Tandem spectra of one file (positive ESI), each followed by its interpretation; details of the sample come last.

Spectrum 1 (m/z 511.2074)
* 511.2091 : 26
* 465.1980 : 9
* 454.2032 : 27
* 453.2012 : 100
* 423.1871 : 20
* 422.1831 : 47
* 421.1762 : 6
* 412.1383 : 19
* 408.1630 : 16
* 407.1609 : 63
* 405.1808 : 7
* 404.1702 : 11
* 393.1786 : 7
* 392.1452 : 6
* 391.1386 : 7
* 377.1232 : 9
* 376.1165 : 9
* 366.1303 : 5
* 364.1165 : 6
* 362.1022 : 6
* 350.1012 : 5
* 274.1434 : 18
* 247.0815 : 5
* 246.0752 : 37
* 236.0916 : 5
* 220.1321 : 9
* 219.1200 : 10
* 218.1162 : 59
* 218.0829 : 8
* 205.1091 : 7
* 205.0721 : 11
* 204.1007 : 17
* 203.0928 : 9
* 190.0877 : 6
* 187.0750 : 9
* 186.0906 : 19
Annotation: Formula candidates: C27H31N2O8+, score 0.60. Under C27H31N2O8+: main product ions: 465.1980 C26H29N2O6+, 453.2012 C25H29N2O6+, 421.1762 C24H25N2O5+, 412.1383 C22H22NO7+, 407.1609 C23H23N2O5+, 405.1808 C24H25N2O4+, 404.1702 C21H26NO7+, 393.1786 C23H25N2O4+, 391.1386 C20H23O8+, 377.1232 C19H21O8+, 376.1165 C22H18NO5+, 364.1165 C21H18NO5+, 362.1022 C21H16NO5+, 350.1012 C20H16NO5+, 274.1434 C16H20NO3+, 246.0752 C13H12NO4+, 236.0916 C12H14NO4+, 220.1321 C13H18NO2+, 218.1162 C13H16NO2+, 204.1007 C12H14NO2+, 187.0750 C12H11O2+, 186.0906 C12H12NO+. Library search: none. Observed at 2.8 min.

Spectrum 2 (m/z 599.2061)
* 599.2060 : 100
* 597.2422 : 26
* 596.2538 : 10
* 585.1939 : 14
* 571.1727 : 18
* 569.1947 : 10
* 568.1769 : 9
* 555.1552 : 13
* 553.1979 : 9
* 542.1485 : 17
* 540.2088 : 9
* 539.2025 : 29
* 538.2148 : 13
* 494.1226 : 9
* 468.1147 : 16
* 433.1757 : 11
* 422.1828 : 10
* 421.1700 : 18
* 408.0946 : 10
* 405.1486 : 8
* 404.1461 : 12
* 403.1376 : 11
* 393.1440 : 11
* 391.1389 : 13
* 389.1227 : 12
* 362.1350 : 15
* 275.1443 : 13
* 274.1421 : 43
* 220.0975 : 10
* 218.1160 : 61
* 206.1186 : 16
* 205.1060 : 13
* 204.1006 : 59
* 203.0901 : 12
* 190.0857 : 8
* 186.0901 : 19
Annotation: Losses from the precursor: C2H4 to 571.1727, CH2O to 569.1947, CH2O2 to 553.1979. Formula: undetermined. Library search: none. Observed at 2.9 min.

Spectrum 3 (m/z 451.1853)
* 451.1847 : 100 (C25H27N2O6+ (precursor))
* 436.1641 : 5
* 433.1794 : 4
* 421.1441 : 5
* 420.1427 : 15 (C24H22NO6+ (loss of CH5N))
* 405.1193 : 7 (C23H19NO6+•)
* 403.1562 : 4
* 394.1431 : 5
* 393.1375 : 5
* 392.1457 : 5
* 390.0943 : 14
* 388.1144 : 5
* 387.1044 : 4
* 378.1252 : 9
* 377.1210 : 17
* 376.1146 : 11
* 363.1009 : 5
* 362.1005 : 22 (C21H16NO5+ (loss of C4H11NO))
* 361.0937 : 6 (C21H15NO5+•)
* 348.1172 : 8
* 346.1153 : 5 (C17H18N2O6+•)
* 334.1073 : 7 (C20H16NO4+ (loss of C5H11NO2))
* 331.1247 : 5
* 319.1177 : 4 (C17H19O6+ (loss of C8H8N2))
* 300.1079 : 6 (C16H16N2O4+•)
* 300.0763 : 4 (C20H12O3+•)
* 289.0641 : 6
* 285.0742 : 4 (C16H13O5+ (loss of C9H14N2O))
* 254.1040 : 8 (C15H14N2O2+•)
* 227.1098 : 5
* 226.1047 : 7
* 206.1156 : 4
* 204.1005 : 10 (C12H14NO2+)
* 190.0853 : 7 (C11H12NO2+)
* 189.0774 : 6 (C11H11NO2+•)
* 151.0744 : 9 (C9H11O2+)
Annotation: Tentative composition C25H27N2O6+. Observed at 2.9 min.

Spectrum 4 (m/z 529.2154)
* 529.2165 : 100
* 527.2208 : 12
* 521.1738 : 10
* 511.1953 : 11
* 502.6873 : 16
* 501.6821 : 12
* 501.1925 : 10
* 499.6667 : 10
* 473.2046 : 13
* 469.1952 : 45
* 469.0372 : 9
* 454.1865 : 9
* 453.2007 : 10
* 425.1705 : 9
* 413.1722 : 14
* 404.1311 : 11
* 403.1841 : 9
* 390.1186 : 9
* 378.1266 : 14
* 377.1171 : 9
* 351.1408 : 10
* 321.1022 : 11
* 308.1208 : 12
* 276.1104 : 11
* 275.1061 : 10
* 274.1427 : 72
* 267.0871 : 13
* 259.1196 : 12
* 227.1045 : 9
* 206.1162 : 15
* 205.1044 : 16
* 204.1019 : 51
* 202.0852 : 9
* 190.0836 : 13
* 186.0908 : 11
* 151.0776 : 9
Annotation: Losses from the precursor: C2H4O2 to 469.1952. Formula: undetermined. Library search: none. Observed at 2.9 min.

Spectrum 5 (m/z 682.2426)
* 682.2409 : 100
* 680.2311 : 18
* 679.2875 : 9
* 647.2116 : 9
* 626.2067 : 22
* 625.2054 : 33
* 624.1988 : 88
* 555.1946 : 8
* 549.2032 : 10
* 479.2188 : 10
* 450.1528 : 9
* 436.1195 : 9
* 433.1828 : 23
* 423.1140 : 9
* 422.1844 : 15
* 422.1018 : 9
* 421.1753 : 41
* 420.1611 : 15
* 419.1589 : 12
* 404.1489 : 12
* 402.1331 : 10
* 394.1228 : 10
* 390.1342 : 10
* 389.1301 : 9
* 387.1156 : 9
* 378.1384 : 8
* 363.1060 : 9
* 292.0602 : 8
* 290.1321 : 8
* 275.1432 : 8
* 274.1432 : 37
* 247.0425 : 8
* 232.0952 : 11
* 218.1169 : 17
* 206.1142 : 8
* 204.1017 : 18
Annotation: Formula candidates: C34H40N3O10S+, score 0.13. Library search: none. Observed at 3.0 min.

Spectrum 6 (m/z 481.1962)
* 481.1963 : 100 (C26H29N2O7+ (precursor))
* 479.2167 : 6
* 478.2064 : 9
* 424.1581 : 6
* 423.1543 : 14 (C23H23N2O6+ (loss of C3H6O))
* 408.1336 : 8
* 393.1130 : 5
* 383.1294 : 9
* 382.1289 : 27 (C21H20NO6+ (loss of C5H9NO))
* 368.1105 : 5 (C20H18NO6+ (loss of C6H11NO))
* 367.1073 : 6 (C23H15N2O3+ (loss of C3H14O4))
* 354.1373 : 4
* 351.1086 : 13 (C20H17NO5+•)
* 350.1029 : 15 (C20H16NO5+ (loss of C6H13NO2))
* 348.1223 : 5 (C21H18NO4+ (loss of C5H11NO3))
* 336.0804 : 4
* 322.1095 : 7
* 307.0799 : 5 (C15H15O7+ (loss of C11H14N2))
* 295.1188 : 4
* 276.1449 : 5
* 275.1466 : 29
* 274.1423 : 88 (C16H20NO3+)
* 260.1233 : 8
* 259.1194 : 11 (C15H17NO3+•)
* 257.1227 : 5
* 242.1102 : 4
* 232.0968 : 4 (C13H14NO3+)
* 216.1003 : 4 (C13H14NO2+)
* 213.1188 : 5
* 211.0748 : 5 (C14H11O2+)
* 204.1021 : 9 (C12H14NO2+)
* 192.1022 : 16 (C11H14NO2+)
* 191.0901 : 4 (C8H15O5+)
* 184.0722 : 5
* 176.0705 : 5 (C10H10NO2+)
* 151.0714 : 5 (C4H11N2O4+)
Annotation: Tentative composition C26H29N2O7+. Observed at 3.0 min.

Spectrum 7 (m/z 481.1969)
* 481.1964 : 100 (C26H29N2O7+ (precursor))
* 424.1621 : 3
* 423.1523 : 13 (C23H23N2O6+ (loss of C3H6O))
* 408.1317 : 3
* 395.1617 : 2
* 392.1132 : 2
* 383.1295 : 5
* 382.1282 : 17 (C21H20NO6+ (loss of C5H9NO))
* 377.0854 : 2
* 368.1113 : 3 (C20H18NO6+ (loss of C6H11NO))
* 367.1032 : 4
* 354.1324 : 3 (C20H20NO5+ (loss of C6H9NO2))
* 352.1099 : 2
* 351.1077 : 8 (C20H17NO5+•)
* 350.1013 : 7 (C20H16NO5+ (loss of C6H13NO2))
* 339.1137 : 2
* 336.0849 : 2
* 322.1048 : 3
* 276.1473 : 3
* 275.1464 : 10
* 274.1431 : 70 (C16H20NO3+)
* 260.1209 : 3
* 259.1200 : 8 (C15H17NO3+•)
* 257.1264 : 2
* 256.1315 : 3
* 242.1103 : 2
* 230.1144 : 2
* 216.0999 : 3
* 204.1009 : 6 (C12H14NO2+)
* 202.0864 : 2
* 192.1005 : 8 (C11H14NO2+)
* 191.0934 : 2
* 189.0751 : 2
* 177.0786 : 2
* 160.0754 : 3 (C10H10NO+)
* 112.0751 : 2
Annotation: Tentative composition C26H29N2O7+. Observed at 3.1 min.

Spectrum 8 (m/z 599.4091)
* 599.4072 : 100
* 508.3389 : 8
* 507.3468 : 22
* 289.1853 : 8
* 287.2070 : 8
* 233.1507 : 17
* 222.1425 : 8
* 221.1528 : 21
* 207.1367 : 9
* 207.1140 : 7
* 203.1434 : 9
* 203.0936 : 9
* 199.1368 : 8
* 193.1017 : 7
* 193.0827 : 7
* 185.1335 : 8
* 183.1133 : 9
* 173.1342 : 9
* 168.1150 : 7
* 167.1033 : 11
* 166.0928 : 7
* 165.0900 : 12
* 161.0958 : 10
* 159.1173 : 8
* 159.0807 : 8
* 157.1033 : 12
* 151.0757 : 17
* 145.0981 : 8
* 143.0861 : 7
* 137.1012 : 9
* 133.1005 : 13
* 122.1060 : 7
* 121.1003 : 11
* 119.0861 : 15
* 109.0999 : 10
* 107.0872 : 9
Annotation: Tentative composition C40H55O4+. Observed at 4.8 min.

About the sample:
Sample origin: Alcyonacea (coral)
MS platform: maXis 4G
Preparation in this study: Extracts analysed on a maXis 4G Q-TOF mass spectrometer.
Sample: material: coral extract; method: maXis 4G, LC-MS/MS
Dataset: SIO coral
Accession: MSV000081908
